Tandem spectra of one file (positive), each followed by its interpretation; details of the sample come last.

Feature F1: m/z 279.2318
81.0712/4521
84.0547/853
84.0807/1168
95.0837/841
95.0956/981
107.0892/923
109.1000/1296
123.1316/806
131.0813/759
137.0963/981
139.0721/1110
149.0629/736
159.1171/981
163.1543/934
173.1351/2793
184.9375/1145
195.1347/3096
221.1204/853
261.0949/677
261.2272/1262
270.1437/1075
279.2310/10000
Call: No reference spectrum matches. Formula: undetermined. Low-mass fragments fit 81.0712 C6H9+. RT = 354 s

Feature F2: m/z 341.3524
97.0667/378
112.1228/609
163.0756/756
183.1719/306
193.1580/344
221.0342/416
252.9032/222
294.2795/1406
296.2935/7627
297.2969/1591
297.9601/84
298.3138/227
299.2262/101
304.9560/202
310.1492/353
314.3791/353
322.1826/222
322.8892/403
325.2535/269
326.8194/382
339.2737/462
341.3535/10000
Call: Best ion formula, uncertain: C21H45N2O+. This scan alone may not settle the call. (p = 0.84). RT = 355 s.
Peak assignments: 97.0667 = C6H9O+; 296.2935 = C19H38NO+; 341.3535 = C21H45N2O+ (precursor)
Candidates for C21H44N2O [M+H]+, with the chance of each: N-[3-(dimethylamino)propyl]hexadecanamide, CCCCCCCCCCCCCCCC(=O)NCCCN(C)C, p=29%; N-[2-(dimethylamino)ethyl]heptadecanamide, CCCCCCCCCCCCCCCCC(=O)NCCN(C)C, p=10%; N-[2-(dimethylamino)ethyl]-N-methylhexadecanamide, CCCCCCCCCCCCCCCC(=O)N(C)CCN(C)C, p=4%; none of these, p=57%

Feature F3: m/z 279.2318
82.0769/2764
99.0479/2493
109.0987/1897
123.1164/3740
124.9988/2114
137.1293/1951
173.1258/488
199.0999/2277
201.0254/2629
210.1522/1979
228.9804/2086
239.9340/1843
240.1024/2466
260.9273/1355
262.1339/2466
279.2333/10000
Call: Ion formula C18H31O2+; adduct and structure open. This scan alone may not settle the call. Much of the strong signal is not assigned to this ion. RT = 356 s

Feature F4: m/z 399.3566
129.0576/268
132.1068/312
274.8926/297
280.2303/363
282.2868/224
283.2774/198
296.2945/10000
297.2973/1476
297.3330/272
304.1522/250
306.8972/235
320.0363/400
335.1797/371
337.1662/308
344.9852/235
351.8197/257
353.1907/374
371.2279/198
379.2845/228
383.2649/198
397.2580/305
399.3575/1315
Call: [M+H]+ of C23H46N2O3; probably pendecamaine, CCCCCCCCCCCCCCCC(=O)NCCC[N+](C)(C)CC(=O)[O-] or a near isomer. This scan alone may not settle the call. (p = 0.76). RT = 353 s.
Peak assignments: 296.2945 = C19H38NO+; 399.3575 = C23H47N2O3+ (precursor)
Candidates for C23H46N2O3 [M+H]+, with the chance of each: pendecamaine, CCCCCCCCCCCCCCCC(=O)NCCC[N+](C)(C)CC(=O)[O-], p=76%; none of these, p=24%

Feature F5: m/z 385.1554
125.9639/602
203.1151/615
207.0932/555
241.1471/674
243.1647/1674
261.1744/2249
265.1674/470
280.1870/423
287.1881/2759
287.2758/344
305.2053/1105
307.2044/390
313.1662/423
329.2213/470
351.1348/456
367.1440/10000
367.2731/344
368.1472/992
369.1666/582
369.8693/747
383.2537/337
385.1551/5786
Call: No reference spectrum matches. Formula candidates: C16H25N4O5S+ 0.12. Losses from the precursor: H2O to 367.1440. RT = 350 s

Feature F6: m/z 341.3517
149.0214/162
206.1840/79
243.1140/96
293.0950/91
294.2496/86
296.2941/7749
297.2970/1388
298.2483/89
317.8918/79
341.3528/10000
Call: Likely formula C21H44N2O ([M+H]+, ion C21H45N2O+). Likely class: Fatty Acyls. This scan alone may not settle the call. (p = 0.91). RT = 359 s.
Peak assignments: 296.2941 = C19H38NO+; 341.3528 = C21H45N2O+ (precursor)
Candidates for C21H44N2O [M+H]+, with the chance of each: N-[3-(dimethylamino)propyl]hexadecanamide, CCCCCCCCCCCCCCCC(=O)NCCCN(C)C, p=40%; N-[2-(dimethylamino)ethyl]heptadecanamide, CCCCCCCCCCCCCCCCC(=O)NCCN(C)C, p=5%; none of these, p=55%

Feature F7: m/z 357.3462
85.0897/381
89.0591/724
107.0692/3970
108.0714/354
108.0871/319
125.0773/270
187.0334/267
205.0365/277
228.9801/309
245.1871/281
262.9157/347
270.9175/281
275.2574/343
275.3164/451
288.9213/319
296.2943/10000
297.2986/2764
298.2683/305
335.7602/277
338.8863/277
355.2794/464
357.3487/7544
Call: Likely formula C21H44N2O2 ([M+H]+, ion C21H45N2O2+). This scan alone may not settle the call. (p = 0.88). RT = 357 s.
Peak assignments: 296.2943 = C19H38NO+; 357.3487 = C21H45N2O2+ (precursor)
Candidates for C21H44N2O2 [M+H]+, with the chance of each: 3-(hexadecanoylamino)-N,N-dimethylpropan-1-amine oxide, CCCCCCCCCCCCCCCC(=O)NCCC[N+](C)(C)[O-], p=39%; N-[3-(2-hydroxyethylamino)propyl]hexadecanamide, CCCCCCCCCCCCCCCC(=O)NCCCNCCO, p=3%; N-[2-(2-hydroxyethylamino)ethyl]heptadecanamide, CCCCCCCCCCCCCCCCC(=O)NCCNCCO, p=3%; none of these, p=55%

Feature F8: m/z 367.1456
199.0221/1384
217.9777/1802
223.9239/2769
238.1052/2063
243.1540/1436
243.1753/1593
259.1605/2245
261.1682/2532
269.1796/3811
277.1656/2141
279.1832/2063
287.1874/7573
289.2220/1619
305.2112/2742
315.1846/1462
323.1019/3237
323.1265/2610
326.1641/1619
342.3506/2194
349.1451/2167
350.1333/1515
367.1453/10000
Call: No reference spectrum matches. Formula: undetermined. Losses from the precursor: SO3 to 287.1874, C5H7NO3 to 238.1052. RT = 350 s

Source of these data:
Species: Homo sapiens
Acquired on: maXis
Run details: material: facial skin swab; clinical group: healthy; method: C18 reverse phase, ESI positive, maXis; extract: ethanol-water 1:1
Data set: Shiseido skin samples
Tags: skin, beauty products
